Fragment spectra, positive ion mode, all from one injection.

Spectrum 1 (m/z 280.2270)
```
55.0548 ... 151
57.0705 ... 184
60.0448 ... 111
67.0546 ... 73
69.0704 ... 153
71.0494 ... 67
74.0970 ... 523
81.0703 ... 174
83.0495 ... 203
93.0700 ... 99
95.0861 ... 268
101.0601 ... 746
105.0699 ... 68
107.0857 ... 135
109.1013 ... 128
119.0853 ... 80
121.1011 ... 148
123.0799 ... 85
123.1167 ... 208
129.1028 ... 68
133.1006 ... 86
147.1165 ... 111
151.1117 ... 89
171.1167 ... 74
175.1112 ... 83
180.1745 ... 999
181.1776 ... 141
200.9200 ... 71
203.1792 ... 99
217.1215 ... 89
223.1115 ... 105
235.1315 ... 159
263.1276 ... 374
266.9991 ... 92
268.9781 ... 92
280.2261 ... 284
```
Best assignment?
Ion C17H30NO2+, likely [M+H]+ of C17H29NO2; structure open. This scan alone may not settle the call. Estimated probability 0.74. Observed at 3.3 min.
Peaks: m/z 280.2261 C17H30NO2+ precursor; m/z 203.1792 C15H23+; m/z 180.1745 C12H22N+; m/z 151.1117 C10H15O+; m/z 123.0799 C8H11O+; m/z 119.0853 C9H11+; m/z 109.1013 C8H13+; m/z 107.0857 C8H11+; m/z 105.0699 C8H9+; m/z 101.0601 C5H9O2+; m/z 95.0861 C7H11+; m/z 93.0700 C7H9+; m/z 83.0495 C5H7O+; m/z 81.0703 C6H9+; m/z 74.0970 C4H12N+; m/z 71.0494 C4H7O+; m/z 69.0704 C5H9+; m/z 67.0546 C5H7+; m/z 60.0448 C2H6NO+; m/z 57.0705 C4H9+; m/z 55.0548 C4H7+

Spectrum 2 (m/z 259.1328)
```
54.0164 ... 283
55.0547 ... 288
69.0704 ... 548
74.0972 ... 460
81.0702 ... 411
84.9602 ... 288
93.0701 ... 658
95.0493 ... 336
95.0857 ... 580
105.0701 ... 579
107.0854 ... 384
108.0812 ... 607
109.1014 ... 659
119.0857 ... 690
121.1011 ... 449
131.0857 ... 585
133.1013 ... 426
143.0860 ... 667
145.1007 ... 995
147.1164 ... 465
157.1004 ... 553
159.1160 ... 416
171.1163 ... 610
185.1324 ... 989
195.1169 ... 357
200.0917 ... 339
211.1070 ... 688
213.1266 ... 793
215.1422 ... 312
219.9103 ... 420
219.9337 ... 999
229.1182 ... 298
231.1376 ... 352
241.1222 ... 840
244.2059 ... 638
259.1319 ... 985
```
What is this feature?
Ion formula C16H19O3+; adduct and structure open. Estimated probability 0.99. Observed at 3.3 min.
Peaks: m/z 259.1319 C16H19O3+ precursor; m/z 241.1222 C16H17O2+; m/z 231.1376 C15H19O2+; m/z 195.1169 C15H15+; m/z 185.1324 C14H17+; m/z 171.1163 C13H15+; m/z 143.0860 C11H11+; m/z 119.0857 C9H11+; m/z 109.1014 C8H13+; m/z 107.0854 C8H11+; m/z 105.0701 C8H9+; m/z 95.0857 C7H11+; m/z 95.0493 C6H7O+; m/z 93.0701 C7H9+; m/z 81.0702 C6H9+; m/z 69.0704 C5H9+; m/z 55.0547 C4H7+

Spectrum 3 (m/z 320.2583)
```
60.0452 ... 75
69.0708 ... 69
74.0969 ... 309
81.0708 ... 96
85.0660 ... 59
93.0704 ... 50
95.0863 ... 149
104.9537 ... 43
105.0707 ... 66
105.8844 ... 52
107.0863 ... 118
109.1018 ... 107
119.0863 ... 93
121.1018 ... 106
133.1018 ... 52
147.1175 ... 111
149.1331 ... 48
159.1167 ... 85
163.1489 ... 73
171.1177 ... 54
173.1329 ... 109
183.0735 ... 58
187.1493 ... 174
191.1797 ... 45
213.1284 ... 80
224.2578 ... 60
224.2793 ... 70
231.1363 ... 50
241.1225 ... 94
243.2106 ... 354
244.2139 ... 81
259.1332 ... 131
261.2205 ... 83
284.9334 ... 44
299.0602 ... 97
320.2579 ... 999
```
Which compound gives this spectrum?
Best ion formula, uncertain: C20H34NO2+. Estimated probability 0.85. Observed at 3.3 min.
Peaks: m/z 320.2579 C20H34NO2+ precursor; m/z 243.2106 C18H27+; m/z 191.1797 C14H23+; m/z 187.1493 C14H19+; m/z 171.1177 C13H15+; m/z 163.1489 C12H19+; m/z 149.1331 C11H17+; m/z 119.0863 C9H11+; m/z 109.1018 C8H13+; m/z 107.0863 C8H11+; m/z 105.0707 C8H9+; m/z 95.0863 C7H11+; m/z 93.0704 C7H9+; m/z 81.0708 C6H9+; m/z 74.0969 C4H12N+; m/z 69.0708 C5H9+; m/z 60.0452 C2H6NO+

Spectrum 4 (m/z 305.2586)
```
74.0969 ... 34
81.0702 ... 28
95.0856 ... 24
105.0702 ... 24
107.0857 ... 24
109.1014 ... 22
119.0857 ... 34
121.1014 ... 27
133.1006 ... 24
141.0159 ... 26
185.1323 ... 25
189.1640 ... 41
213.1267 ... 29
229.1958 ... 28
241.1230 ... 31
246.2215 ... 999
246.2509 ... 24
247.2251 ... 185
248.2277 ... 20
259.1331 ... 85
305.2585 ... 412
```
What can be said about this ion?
Ion C19H33N2O+, likely [M+H]+ of C19H32N2O; structure open. Estimated probability 0.71. Observed at 3.3 min.
Peaks: m/z 305.2585 C19H33N2O+ precursor; m/z 246.2215 C17H28N+; m/z 189.1640 C14H21+

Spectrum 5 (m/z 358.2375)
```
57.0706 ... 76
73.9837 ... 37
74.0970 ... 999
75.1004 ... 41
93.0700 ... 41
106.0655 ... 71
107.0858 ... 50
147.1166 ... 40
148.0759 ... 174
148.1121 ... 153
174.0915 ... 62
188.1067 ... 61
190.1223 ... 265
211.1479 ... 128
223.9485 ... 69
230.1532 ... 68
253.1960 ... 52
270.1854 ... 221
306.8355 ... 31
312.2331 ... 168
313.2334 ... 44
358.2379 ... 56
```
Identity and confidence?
[M+H]+ of C22H31NO3; a weak lead is CC(=O)Nc1cc2c(cc1C(C)C)CCC1C(C)(C(=O)O)CCCC21C or something close to it. Likely class: Prenol lipids. Estimated probability 0.51. Observed at 3.3 min.
Peaks: m/z 358.2379 C22H32NO3+ precursor; m/z 312.2331 C21H30NO+; m/z 270.1854 C18H24NO+; m/z 253.1960 C19H25+; m/z 211.1479 C16H19+; m/z 190.1223 C12H16NO+; m/z 188.1067 C12H14NO+; m/z 174.0915 C11H12NO+; m/z 148.1121 C10H14N+; m/z 148.0759 C9H10NO+; m/z 107.0858 C8H11+; m/z 106.0655 C7H8N+; m/z 93.0700 C7H9+; m/z 74.0970 C4H12N+; m/z 57.0706 C4H9+
Candidates for C22H31NO3 [M+H]+, with the chance of each: CC(=O)Nc1cc2c(cc1C(C)C)CCC1C(C)(C(=O)O)CCCC21C (0.17); something else (0.83)

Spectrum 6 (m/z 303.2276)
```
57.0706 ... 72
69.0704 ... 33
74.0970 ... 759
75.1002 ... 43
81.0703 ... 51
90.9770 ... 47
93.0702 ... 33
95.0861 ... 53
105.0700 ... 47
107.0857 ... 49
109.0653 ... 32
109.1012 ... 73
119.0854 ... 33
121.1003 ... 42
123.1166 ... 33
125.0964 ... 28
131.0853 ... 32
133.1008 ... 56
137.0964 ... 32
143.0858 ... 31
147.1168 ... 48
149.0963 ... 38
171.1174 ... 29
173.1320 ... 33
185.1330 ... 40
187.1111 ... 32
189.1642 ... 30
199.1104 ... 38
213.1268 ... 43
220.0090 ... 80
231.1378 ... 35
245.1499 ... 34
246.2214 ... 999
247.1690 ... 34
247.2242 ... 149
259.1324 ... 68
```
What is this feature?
Fragments with one fitting formula: 109.1012 C8H13+, 95.0861 C7H11+, 81.0703 C6H9+, 74.0970 C4H12N+. Observed at 3.3 min.

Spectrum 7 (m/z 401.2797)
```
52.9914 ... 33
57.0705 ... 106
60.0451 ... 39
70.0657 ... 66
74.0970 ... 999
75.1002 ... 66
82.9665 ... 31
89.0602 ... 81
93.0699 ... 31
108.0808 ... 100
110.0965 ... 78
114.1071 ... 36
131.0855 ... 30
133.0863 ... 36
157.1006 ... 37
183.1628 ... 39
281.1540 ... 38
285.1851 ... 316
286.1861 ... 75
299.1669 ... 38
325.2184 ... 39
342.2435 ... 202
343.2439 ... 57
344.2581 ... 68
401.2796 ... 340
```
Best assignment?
Ion C24H37N2O3+, likely [M+H]+ of C24H36N2O3; structure open. Estimated probability 0.70. Observed at 3.4 min.
Peaks: m/z 401.2796 C24H37N2O3+ precursor; m/z 344.2581 C22H34NO2+; m/z 342.2435 C22H32NO2+; m/z 285.1851 C19H25O2+; m/z 110.0965 C7H12N+; m/z 108.0808 C7H10N+; m/z 74.0970 C4H12N+; m/z 70.0657 C4H8N+; m/z 57.0705 C4H9+

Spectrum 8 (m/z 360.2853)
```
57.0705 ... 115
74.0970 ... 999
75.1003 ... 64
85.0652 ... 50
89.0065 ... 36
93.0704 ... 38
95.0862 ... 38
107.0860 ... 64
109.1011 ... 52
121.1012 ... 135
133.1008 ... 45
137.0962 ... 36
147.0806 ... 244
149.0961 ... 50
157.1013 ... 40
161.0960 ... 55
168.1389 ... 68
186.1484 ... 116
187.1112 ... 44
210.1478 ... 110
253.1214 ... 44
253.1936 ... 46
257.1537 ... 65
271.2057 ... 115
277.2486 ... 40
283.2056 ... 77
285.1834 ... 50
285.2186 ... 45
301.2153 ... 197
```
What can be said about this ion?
Fragments with one fitting formula: 168.1389 C10H18NO+, 109.1011 C8H13+, 107.0860 C8H11+, 74.0970 C4H12N+. Formula candidates: C18H38N3O4+, score 0.28. Observed at 3.4 min.

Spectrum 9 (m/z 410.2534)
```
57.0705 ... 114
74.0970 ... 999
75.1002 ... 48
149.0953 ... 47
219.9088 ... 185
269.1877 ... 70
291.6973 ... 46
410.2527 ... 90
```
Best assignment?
Ion formula C22H36NO6+; adduct and structure open. This scan alone may not settle the call. Estimated probability 0.97. Observed at 3.4 min.
Peaks: m/z 410.2527 C22H36NO6+ precursor; m/z 74.0970 C4H12N+; m/z 57.0705 C4H9+

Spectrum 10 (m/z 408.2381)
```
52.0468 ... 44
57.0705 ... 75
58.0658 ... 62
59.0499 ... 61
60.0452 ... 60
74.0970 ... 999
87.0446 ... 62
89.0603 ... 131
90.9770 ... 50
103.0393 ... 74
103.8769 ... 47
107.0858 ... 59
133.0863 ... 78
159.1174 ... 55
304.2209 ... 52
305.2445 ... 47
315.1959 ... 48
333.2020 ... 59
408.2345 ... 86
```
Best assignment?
Best ion formula, uncertain: C22H34NO6+. Estimated probability 0.61. Observed at 3.5 min.
Peaks: m/z 408.2345 C22H34NO6+ precursor; m/z 315.1959 C20H27O3+; m/z 107.0858 C8H11+; m/z 103.0393 C4H7O3+; m/z 87.0446 C4H7O2+; m/z 74.0970 C4H12N+; m/z 60.0452 C2H6NO+; m/z 59.0499 C3H7O+; m/z 58.0658 C3H8N+; m/z 57.0705 C4H9+

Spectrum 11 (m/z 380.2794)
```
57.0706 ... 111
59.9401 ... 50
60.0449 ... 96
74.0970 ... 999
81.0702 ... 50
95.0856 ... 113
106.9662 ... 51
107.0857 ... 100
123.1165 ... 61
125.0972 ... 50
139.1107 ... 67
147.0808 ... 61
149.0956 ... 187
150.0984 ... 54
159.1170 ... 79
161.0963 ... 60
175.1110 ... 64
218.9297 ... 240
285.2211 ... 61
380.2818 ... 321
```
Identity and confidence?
Best ion formula, uncertain: C22H38NO4+. Estimated probability 0.80. Observed at 3.6 min.
Peaks: m/z 380.2818 C22H38NO4+ precursor; m/z 285.2211 C20H29O+; m/z 161.0963 C11H13O+; m/z 149.0956 C10H13O+; m/z 147.0808 C10H11O+; m/z 125.0972 C8H13O+; m/z 107.0857 C8H11+; m/z 95.0856 C7H11+; m/z 81.0702 C6H9+; m/z 74.0970 C4H12N+; m/z 60.0449 C2H6NO+; m/z 57.0706 C4H9+
Candidates for C22H34O4 [M+NH4]+, with the chance of each: Annosquamosin A (terpene), CC(=O)OCC1(O)CC23CCC4C(C)(C=O)CCCC4(C)C2CCC1C3 (0.13); CC(=O)OCC1(O)CC23CCC1CC2C1(C)CCCC(C)(C=O)C1CC3 (0.05); something else (0.82)

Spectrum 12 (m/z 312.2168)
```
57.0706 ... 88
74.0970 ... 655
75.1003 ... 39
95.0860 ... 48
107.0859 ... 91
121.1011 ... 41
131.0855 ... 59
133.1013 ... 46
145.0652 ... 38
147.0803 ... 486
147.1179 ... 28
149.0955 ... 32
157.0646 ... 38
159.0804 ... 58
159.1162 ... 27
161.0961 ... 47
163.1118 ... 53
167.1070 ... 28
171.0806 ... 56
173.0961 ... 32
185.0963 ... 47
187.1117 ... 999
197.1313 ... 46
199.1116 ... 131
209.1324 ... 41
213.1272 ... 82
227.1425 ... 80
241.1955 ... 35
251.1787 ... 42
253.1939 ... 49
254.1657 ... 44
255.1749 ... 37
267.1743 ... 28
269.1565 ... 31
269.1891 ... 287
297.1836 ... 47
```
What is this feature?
Best ion formula, uncertain: C17H30NO4+. Some main peaks are unassigned, so the spectrum may be mixed. Observed at 3.6 min.

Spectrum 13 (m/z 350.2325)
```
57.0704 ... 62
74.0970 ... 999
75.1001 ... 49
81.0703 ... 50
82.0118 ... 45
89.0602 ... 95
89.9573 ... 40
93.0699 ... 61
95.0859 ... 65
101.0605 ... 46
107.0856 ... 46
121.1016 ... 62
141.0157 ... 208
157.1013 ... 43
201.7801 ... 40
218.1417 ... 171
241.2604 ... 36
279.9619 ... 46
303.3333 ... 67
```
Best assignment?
Best ion formula, uncertain: C20H32NO4+. Estimated probability 0.89. Observed at 3.6 min.
Peaks: m/z 157.1013 C12H13+; m/z 107.0856 C8H11+; m/z 101.0605 C5H9O2+; m/z 95.0859 C7H11+; m/z 93.0699 C7H9+; m/z 81.0703 C6H9+; m/z 74.0970 C4H12N+; m/z 57.0704 C4H9+

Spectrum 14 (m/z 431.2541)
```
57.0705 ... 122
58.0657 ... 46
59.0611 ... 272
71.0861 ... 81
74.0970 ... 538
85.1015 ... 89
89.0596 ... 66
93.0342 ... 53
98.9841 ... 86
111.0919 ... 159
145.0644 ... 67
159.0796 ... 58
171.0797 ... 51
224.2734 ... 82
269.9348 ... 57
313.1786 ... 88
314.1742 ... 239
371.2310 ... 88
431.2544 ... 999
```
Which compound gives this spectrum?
Best ion formula, uncertain: C24H35N2O5+. Another ion of the same compound would help confirm this. Estimated probability 0.75. Observed at 3.7 min.
Peaks: m/z 431.2544 C24H35N2O5+ precursor; m/z 145.0644 C10H9O+; m/z 111.0919 C6H11N2+; m/z 93.0342 C6H5O+; m/z 85.1015 C6H13+; m/z 74.0970 C4H12N+; m/z 71.0861 C5H11+; m/z 59.0611 C2H7N2+; m/z 58.0657 C3H8N+; m/z 57.0705 C4H9+

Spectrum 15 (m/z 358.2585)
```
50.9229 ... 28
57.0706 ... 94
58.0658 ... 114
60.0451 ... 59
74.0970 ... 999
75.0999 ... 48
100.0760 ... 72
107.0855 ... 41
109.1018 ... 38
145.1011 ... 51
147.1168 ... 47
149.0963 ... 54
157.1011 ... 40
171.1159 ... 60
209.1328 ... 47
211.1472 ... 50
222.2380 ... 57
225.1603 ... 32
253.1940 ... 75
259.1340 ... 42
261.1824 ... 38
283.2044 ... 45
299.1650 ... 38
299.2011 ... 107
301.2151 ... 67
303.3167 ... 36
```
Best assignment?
Best ion formula, uncertain: C19H36NO5+. Estimated probability 0.78. Observed at 3.8 min.
Peaks: m/z 149.0963 C10H13O+; m/z 107.0855 C8H11+; m/z 100.0760 C5H10NO+; m/z 74.0970 C4H12N+; m/z 60.0451 C2H6NO+; m/z 58.0658 C3H8N+; m/z 57.0706 C4H9+

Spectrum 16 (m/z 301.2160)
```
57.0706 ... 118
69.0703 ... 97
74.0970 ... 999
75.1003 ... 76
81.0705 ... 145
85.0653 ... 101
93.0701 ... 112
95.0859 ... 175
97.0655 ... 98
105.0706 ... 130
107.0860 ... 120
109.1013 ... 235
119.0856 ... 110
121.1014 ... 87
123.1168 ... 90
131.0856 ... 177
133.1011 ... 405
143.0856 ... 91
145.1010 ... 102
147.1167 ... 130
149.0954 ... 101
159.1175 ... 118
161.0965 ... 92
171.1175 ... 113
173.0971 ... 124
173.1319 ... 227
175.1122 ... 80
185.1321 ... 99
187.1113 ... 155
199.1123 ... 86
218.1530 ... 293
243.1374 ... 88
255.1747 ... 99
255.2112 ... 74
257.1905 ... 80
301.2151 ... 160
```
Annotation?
Ion formula C20H29O2+; adduct and structure open. Estimated probability 1.00. Observed at 3.9 min.
Peaks: m/z 301.2151 C20H29O2+ precursor; m/z 257.1905 C18H25O+; m/z 255.2112 C19H27+; m/z 255.1747 C18H23O+; m/z 243.1374 C16H19O2+; m/z 199.1123 C14H15O+; m/z 187.1113 C13H15O+; m/z 185.1321 C14H17+; m/z 175.1122 C12H15O+; m/z 173.0971 C12H13O+; m/z 171.1175 C13H15+; m/z 161.0965 C11H13O+; m/z 149.0954 C10H13O+; m/z 143.0856 C11H11+; m/z 119.0856 C9H11+; m/z 109.1013 C8H13+; m/z 107.0860 C8H11+; m/z 105.0706 C8H9+; m/z 97.0655 C6H9O+; m/z 95.0859 C7H11+; m/z 93.0701 C7H9+; m/z 85.0653 C5H9O+; m/z 81.0705 C6H9+; m/z 69.0703 C5H9+; m/z 57.0706 C4H9+

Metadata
Source given for the study: environmental samples
Mass spectrometer: Q Exactive HF
Preparation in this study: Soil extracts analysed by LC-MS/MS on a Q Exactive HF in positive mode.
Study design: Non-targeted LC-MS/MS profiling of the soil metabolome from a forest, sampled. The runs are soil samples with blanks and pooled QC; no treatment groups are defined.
This injection: material: forest soil; setting: forest; method: positive mode LC-MS/MS, Q Exactive HF
Dataset: Tuebingen Forest Soil Meta-Metabolome
